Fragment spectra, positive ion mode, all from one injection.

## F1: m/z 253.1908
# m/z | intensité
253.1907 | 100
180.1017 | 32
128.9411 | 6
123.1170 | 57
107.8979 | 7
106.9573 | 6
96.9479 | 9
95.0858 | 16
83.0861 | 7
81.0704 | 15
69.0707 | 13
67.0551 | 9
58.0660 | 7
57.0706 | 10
Ion C14H25N2O2+, likely [M+H]+ of C14H24N2O2; structure open. Confidence 0.89. tR 4.7 min.
Possible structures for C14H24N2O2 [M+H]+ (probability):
CC1CC(=O)N(C2CC(C)(C)NC(C)(C)C2)C1=O (34%)
1-(2,2,6,6-tetramethylpiperidin-4-yl)piperidine-2,6-dione, CC1(C)CC(N2C(=O)CCCC2=O)CC(C)(C)N1 (15%)
something else (51%)
Peaks:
57.0706 C4H9+
58.0660 C3H8N+
67.0551 C5H7+
69.0707 C5H9+
81.0704 C6H9+
83.0861 C6H11+
95.0858 C7H11+
123.1170 C9H15+
180.1017 C10H14NO2+ (loss of C4H11N)
253.1907 C14H25N2O2+ (precursor)

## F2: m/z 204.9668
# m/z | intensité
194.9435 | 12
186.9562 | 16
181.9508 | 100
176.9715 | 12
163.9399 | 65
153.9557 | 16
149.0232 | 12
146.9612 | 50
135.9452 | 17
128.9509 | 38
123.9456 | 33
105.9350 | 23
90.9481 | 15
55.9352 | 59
Reads as inorganic or metal-containing ion. Confidence 0.80. tR 3.2 min.

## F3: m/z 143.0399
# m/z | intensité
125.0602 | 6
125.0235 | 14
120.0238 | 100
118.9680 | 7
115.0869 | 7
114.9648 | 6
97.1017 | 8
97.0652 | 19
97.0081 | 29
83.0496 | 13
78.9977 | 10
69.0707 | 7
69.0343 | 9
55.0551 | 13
No confident match or formula. tR 2.0 min.

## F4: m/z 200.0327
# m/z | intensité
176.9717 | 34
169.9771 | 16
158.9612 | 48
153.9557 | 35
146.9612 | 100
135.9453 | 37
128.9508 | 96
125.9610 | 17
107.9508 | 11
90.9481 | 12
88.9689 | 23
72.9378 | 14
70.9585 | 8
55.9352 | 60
Reads as inorganic or metal-containing ion. Confidence 0.80. tR 6.2 min.

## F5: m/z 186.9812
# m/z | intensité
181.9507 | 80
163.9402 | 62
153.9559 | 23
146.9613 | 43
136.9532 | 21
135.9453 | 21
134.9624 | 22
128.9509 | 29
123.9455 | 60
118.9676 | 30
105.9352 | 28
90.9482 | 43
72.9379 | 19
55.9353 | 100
Reads as inorganic or metal-containing ion. Confidence 0.80. tR 3.5 min.

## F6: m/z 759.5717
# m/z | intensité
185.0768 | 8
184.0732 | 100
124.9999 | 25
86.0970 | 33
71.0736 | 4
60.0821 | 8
Lipid PC 34:2 (C42H80NO8P, [M+H]+); chains and positions are not fixed. What was isolated is the M+1 isotope of that ion. Confidence 0.92. tR 10.7 min.

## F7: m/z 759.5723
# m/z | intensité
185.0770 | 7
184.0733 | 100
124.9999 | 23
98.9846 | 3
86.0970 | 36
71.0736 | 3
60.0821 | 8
Lipid PC 34:2 (C42H80NO8P, [M+H]+); chains and positions are not fixed. What was isolated is the M+1 isotope of that ion. Confidence 0.92. tR 11.3 min.

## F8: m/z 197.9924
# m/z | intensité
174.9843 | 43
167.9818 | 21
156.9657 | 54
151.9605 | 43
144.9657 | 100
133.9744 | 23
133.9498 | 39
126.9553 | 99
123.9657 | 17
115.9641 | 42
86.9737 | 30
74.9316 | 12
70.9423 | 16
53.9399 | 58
Reads as inorganic or metal-containing ion. Confidence 0.80. tR 6.9 min.

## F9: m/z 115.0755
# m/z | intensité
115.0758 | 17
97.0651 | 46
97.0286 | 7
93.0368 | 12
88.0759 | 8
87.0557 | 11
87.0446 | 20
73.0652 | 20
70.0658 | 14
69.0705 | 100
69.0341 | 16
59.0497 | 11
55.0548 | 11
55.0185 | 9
Precursor loses H2O to 97.0651, C2H4 to 87.0446, C2H2O to 73.0652, CH2O2 to 69.0705. tR 0.1 min.

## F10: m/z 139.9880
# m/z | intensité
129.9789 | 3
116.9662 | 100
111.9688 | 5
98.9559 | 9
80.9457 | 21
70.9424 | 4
Reads as inorganic or metal-containing ion. Confidence 0.80. tR 2.8 min.

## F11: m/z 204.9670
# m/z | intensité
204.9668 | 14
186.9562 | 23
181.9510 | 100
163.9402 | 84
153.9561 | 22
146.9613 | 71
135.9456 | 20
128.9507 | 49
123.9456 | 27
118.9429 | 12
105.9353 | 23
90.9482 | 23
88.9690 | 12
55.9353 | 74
Reads as inorganic or metal-containing ion. Confidence 0.80. tR 2.8 min.

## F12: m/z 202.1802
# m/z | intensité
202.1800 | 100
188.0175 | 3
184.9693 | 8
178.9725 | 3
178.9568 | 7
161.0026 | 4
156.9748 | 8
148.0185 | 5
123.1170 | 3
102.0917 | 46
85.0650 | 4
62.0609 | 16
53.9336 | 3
Best ion formula, uncertain: C11H24NO2+. This spectrum alone may not be enough to confirm it. Confidence 0.81. tR 1.4 min.
Possible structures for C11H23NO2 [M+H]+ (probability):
4-Hydroxy-1-(2-hydroxyethyl)-2,2,6,6-tetramethylpiperidine, CC1(C)CC(O)CC(C)(C)N1CCO (28%)
1-(2-hydroxyethyl)-2,2,5,5-tetramethylpiperidin-4-ol, CC1(C)CN(CCO)C(C)(C)CC1O (3%)
1-(2-hydroxyethyl)-2,2,6,6-tetramethylpiperidin-3-ol, CC1(C)CCC(O)C(C)(C)N1CCO (3%)
2,2-diethyl-1-hydroxy-6,6-dimethylpiperidin-4-ol, CCC1(CC)CC(O)CC(C)(C)N1O (3%)
1-(2-hydroxyethyl)-2,2,5,6-tetramethylpiperidin-4-ol, CC1C(O)CC(C)(C)N(CCO)C1C (3%)
something else (60%)
Peaks:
62.0609 C2H8NO+
85.0650 C5H9O+
102.0917 C5H12NO+
123.1170 C9H15+ (loss of C2H9NO2)
202.1800 C11H24NO2+ (precursor)

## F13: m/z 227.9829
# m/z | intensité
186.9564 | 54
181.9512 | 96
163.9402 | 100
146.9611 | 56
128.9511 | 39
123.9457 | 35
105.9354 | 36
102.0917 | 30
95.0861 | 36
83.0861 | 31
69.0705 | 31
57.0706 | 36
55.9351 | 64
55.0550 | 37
Reads as inorganic or metal-containing ion. Confidence 0.80. tR 1.6 min.

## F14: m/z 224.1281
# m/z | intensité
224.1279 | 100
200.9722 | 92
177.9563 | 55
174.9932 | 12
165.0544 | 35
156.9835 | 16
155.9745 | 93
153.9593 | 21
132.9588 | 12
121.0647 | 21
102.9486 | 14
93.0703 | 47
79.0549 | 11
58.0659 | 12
Best ion formula, uncertain: C12H18NO3+. Some main peaks are unassigned, so the spectrum may be mixed. tR 2.7 min.

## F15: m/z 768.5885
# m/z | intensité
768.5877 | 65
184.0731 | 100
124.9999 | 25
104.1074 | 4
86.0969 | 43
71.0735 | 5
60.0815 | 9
No annotation. tR 12.3 min.

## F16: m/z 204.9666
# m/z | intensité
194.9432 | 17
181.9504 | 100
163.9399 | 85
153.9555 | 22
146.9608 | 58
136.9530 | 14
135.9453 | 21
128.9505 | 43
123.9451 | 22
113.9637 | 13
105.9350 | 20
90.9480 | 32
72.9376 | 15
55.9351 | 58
Reads as inorganic or metal-containing ion. Confidence 0.80. tR 2.1 min.

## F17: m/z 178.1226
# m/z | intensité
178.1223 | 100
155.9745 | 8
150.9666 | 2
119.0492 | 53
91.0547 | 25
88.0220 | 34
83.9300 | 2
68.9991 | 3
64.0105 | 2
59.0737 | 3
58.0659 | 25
[M]+ of C11H16NO; best candidate, uncertain: trimethyl(phenacyl)azanium, C[N+](C)(C)CC(=O)c1ccccc1. Confidence 0.50. tR 7.1 min.
Possible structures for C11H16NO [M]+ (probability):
trimethyl(phenacyl)azanium, C[N+](C)(C)CC(=O)c1ccccc1 (50%)
something else (50%)
Peaks:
58.0659 C3H8N+
91.0547 C7H7+ (loss of C4H9NO)
119.0492 C8H7O+ (loss of C3H9N)
178.1223 C11H16NO+ (precursor)

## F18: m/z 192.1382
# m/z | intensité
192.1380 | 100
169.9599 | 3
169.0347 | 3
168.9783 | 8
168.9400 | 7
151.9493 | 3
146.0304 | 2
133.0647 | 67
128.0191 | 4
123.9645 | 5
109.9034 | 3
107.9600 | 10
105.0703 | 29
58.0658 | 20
Best ion formula, uncertain: C12H18NO+. This ion alone may not settle the call. Confidence 0.81. tR 4.5 min.
Peaks:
58.0658 C3H8N+
105.0703 C8H9+ (loss of C4H9NO)
133.0647 C9H9O+ (loss of C3H9N)
192.1380 C12H18NO+ (precursor)

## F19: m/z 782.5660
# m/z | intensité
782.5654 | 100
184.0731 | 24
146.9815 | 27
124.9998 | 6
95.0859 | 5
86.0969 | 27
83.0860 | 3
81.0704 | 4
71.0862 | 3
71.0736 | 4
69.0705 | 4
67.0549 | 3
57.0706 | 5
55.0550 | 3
Ion C42H82NNaO8P+, likely [M+Na]+ of C42H82NO8P; structure open. Confidence 0.73. tR 13.1 min.
Peaks:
55.0550 C4H7+
57.0706 C4H9+
67.0549 C5H7+
69.0705 C5H9+
71.0862 C5H11+
81.0704 C6H9+
83.0860 C6H11+
86.0969 C5H12N+
95.0859 C7H11+
146.9815 C2H5NaO4P+
782.5654 C42H82NNaO8P+ (precursor)

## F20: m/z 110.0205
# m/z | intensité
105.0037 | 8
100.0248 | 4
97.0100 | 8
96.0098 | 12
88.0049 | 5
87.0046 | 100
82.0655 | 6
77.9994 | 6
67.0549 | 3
Reads as magnesium adduct ion (MgC2H4N3O+). Confidence 0.91. tR 1.9 min.

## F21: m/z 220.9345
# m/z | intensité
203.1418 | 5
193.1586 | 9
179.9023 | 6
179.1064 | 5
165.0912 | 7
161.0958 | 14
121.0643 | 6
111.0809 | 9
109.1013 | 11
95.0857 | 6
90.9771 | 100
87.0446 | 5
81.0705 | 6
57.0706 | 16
Unassigned. tR 0.8 min.

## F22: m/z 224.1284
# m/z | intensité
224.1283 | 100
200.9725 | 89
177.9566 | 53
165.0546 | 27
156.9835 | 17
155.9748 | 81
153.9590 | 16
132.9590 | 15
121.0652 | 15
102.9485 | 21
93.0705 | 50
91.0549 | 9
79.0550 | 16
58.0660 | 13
Best ion formula, uncertain: C12H18NO3+. This spectrum alone may not be enough to confirm it. Some main peaks are unassigned, so the spectrum may be mixed. tR 2.1 min.

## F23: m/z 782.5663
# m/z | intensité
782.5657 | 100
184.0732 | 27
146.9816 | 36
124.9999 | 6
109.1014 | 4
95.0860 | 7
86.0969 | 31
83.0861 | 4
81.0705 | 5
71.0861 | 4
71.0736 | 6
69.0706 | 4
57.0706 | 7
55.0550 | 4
Ion C42H82NNaO8P+, likely [M+Na]+ of C42H82NO8P; structure open. Confidence 0.73. tR 11.1 min.
Peaks:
55.0550 C4H7+
57.0706 C4H9+
69.0706 C5H9+
71.0861 C5H11+
81.0705 C6H9+
83.0861 C6H11+
86.0969 C5H12N+
95.0860 C7H11+
109.1014 C8H13+
146.9816 C2H5NaO4P+
782.5657 C42H82NNaO8P+ (precursor)

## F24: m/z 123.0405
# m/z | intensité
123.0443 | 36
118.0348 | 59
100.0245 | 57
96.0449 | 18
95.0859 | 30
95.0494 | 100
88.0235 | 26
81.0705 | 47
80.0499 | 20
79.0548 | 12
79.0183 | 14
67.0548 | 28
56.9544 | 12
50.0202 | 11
Reads as magnesium adduct ion (MgC4H7N2O+). This scan alone may not settle the call. Confidence 0.90. tR 4.5 min.

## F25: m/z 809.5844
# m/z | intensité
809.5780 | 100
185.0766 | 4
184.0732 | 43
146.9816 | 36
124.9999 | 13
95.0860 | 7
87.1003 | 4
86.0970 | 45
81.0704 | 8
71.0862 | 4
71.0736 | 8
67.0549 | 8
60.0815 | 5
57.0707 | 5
No confident match or formula. tR 13.5 min.

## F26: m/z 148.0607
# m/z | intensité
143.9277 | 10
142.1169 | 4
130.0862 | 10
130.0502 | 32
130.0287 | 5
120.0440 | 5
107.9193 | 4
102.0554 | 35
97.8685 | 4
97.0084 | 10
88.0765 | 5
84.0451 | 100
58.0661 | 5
Likely glutamic acid, NC(CCC(=O)O)C(=O)O (C5H9NO4, [M+H]+). Confidence 0.90. tR 0.8 min.
Possible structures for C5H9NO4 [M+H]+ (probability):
glutamic acid, NC(CCC(=O)O)C(=O)O (90%)
something else (10%)
Peaks:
58.0661 C3H8N+ (loss of C2H2O4)
84.0451 C4H6NO+ (loss of CH2O2 + H2O)
102.0554 C4H8NO2+ (loss of CH2O2)
130.0502 C5H8NO3+ (loss of H2O)

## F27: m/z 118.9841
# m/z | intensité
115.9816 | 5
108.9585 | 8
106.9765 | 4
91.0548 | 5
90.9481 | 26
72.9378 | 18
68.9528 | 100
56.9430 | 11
Reads as inorganic or metal-containing ion. Confidence 0.65. tR 0.7 min.

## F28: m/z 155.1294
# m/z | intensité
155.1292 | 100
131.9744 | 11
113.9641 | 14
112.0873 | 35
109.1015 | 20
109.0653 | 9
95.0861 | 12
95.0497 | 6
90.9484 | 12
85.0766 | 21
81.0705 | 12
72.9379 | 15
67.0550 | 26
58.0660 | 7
Best ion formula, uncertain: C7H15N4+. This spectrum alone may not be enough to confirm it. tR 0.8 min.

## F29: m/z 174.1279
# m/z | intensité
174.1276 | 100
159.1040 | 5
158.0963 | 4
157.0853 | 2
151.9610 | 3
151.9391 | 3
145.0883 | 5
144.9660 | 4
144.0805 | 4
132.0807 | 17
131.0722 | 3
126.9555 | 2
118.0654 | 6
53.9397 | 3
Ion C12H16N+, likely [M+H]+ of C12H15N; structure open. This scan alone may not settle the call. Confidence 0.70. tR 3.8 min.
Possible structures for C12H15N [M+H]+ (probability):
2,2,4-Trimethyl-1,2-dihydroquinoline, CC1=CC(C)(C)Nc2ccccc21 (24%)
something else (76%)
Peaks:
118.0654 C8H8N+ (loss of C4H8)
132.0807 C9H10N+ (loss of C3H6)
144.0805 C10H10N+ (loss of C2H6)
145.0883 C10H11N+•
158.0963 C11H12N+ (loss of CH4)
159.1040 C11H13N+•
174.1276 C12H16N+ (precursor)

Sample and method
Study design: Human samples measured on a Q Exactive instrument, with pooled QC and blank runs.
Run type: blank
Method: Q Exactive
Project: data grenoble-08-06-2020-blabla
Keywords: chu
MassIVE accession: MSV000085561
